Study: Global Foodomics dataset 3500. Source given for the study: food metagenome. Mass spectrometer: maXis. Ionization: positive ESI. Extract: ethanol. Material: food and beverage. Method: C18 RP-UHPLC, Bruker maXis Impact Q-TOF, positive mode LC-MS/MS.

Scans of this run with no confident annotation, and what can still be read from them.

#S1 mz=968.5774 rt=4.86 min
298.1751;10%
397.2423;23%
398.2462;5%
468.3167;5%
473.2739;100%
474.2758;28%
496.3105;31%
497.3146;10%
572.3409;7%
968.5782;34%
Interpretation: Ion C49H78N9O11+, likely [M+H]+ of C49H77N9O11; structure open. This scan alone may not settle the call.
Candidates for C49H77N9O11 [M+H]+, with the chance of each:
  CC(C)CC(NC(=O)C(Cc1ccccc1)NC(=O)C1CCCN1C(=O)C1CCCN1C(=O)C(NC(=O)C(NC(=O)C(NC(=O)C1CCCN1C(=O)C(N)C(C)O)C(C)C)C(C)C)C(C)C)C(=O)O 0.28
  something else 0.72

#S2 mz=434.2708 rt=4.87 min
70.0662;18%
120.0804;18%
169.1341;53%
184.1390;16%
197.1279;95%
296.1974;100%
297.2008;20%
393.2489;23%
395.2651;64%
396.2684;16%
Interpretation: Low-mass fragments fit 169.1341 C9H17N2O+, 120.0804 C8H10N+. Commonly read as 120.0804 (phenylalanine immonium), though other structures fit.

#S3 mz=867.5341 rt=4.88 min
169.1327;5% [C9H17N2O+]
197.1285;12% [C10H17N2O2+]
296.1971;25% [C15H26N3O3+]
376.2238;7%
395.2653;14%
473.2760;100%
474.2789;30%
492.3166;6%
572.3443;5% [C30H46N5O6+]
867.5334;30% [precursor]
Interpretation: Ion C45H71N8O9+, likely [M+H]+ of C45H70N8O9; structure open.

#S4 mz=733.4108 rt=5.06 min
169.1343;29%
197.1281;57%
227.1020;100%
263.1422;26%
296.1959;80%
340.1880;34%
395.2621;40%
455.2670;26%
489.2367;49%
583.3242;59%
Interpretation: Low-mass fragments fit 169.1343 C9H17N2O+.

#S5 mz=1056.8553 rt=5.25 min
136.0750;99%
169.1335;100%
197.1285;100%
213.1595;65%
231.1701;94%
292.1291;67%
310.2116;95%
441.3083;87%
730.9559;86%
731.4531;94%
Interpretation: No confident match or formula.

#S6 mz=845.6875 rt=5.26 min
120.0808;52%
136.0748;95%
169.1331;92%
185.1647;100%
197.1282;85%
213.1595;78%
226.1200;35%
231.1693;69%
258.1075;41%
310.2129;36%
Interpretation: Low-mass fragments fit 120.0808 C8H10N+. Commonly read as 120.0808 (phenylalanine immonium), though other structures fit.

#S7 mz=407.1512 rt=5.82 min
130.0647;100% [C9H8N+]
131.0673;12%
132.0815;7% [C9H10N+]
159.0923;20% [C10H11N2+]
249.0683;4%
261.0634;4%
278.0947;6% [C21H12N+ loss of C4H7N3O2]
390.1245;4% [C25H16N3O2+ loss of NH3]
407.1538;6% [precursor]
Interpretation: Ion C25H19N4O2+, likely [M+H]+ of C25H18N4O2; structure open. Class: Pyrimidodiazepines.
Candidates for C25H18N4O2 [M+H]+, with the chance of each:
  Asperlicin C, O=C1NC(Cc2c[nH]c3ccccc23)c2nc3ccccc3c(=O)n2-c2ccccc21 0.49
  O=C1c2ccccc2-n2c(nc3ccccc3c2=O)C2CC3c4ccccc4NC3N12 (in silico) 0.03
  something else 0.48

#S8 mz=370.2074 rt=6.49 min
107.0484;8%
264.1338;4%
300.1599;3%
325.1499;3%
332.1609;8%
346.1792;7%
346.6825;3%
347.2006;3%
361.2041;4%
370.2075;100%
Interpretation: Losses from the precursor: C2H7N to 325.1499.

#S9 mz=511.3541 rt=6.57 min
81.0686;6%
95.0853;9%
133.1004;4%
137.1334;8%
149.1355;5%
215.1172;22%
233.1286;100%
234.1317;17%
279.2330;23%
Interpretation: Low-mass fragments fit 137.1334 C10H17+, 95.0853 C7H11+.

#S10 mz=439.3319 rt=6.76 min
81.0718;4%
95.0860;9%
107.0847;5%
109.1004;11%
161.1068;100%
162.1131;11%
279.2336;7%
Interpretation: Low-mass fragments fit 161.1068 C10H13N2+, 109.1004 C8H13+, 95.0860 C7H11+.

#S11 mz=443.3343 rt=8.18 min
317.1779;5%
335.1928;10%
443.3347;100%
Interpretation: The ion is C23H48NaO6+. Another ion of the same compound would help confirm this.

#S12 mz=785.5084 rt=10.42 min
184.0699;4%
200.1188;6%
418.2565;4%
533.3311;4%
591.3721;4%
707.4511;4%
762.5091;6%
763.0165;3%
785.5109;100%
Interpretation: A weak lead: PS 35:5, C41H70NO10P, [M+NH4]+.

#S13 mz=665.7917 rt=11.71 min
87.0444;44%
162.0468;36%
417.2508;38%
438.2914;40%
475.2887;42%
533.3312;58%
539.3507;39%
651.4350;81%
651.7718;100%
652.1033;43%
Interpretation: Low-mass fragments fit 87.0444 C4H7O2+.
